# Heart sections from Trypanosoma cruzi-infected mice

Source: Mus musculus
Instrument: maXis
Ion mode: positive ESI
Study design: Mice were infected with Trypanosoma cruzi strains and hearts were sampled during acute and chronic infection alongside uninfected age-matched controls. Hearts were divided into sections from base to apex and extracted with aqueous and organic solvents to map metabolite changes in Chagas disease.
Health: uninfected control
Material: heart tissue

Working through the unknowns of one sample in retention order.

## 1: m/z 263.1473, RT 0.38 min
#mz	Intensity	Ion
81.046	59	C4H5N2+
85.030	439
90.057	465	C3H8NO2+
91.057	69
114.064	60
122.072	98	C6H8N3+
132.079	1000
133.076	64
137.047	210	C5H5N4O+
144.049	76
Call: Tentatively Creatine, CN(CC(=O)O)C(=N)N (C4H9N3O2, [2M+H]+). This ion alone may not settle the call. Estimated probability 0.66.

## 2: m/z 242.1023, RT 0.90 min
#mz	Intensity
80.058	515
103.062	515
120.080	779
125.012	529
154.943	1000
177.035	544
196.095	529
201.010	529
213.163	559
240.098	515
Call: Best ion formula, uncertain: C9H17NNaO5+. This ion alone may not settle the call.

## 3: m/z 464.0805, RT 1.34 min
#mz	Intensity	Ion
84.042	222
85.041	263	C3H5N2O+
97.031	214
136.064	534
162.079	613
179.047	301
188.059	729
192.053	605
252.076	1000
464.086	259	C14H19N5O11P+ (precursor)
Call: [M+H]+ of C14H18N5O11P, probably N(6)-(1,2-dicarboxyethyl)-AMP, O=C(O)CC(Nc1ncnc2c1ncn2C1OC(COP(=O)(O)O)C(O)C1O)C(=O)O. Estimated probability 0.79.
Candidates for C14H18N5O11P [M+H]+, with the chance of each: N(6)-(1,2-dicarboxyethyl)-AMP, O=C(O)CC(Nc1ncnc2c1ncn2C1OC(COP(=O)(O)O)C(O)C1O)C(=O)O, p=0.79; something else, p=0.21
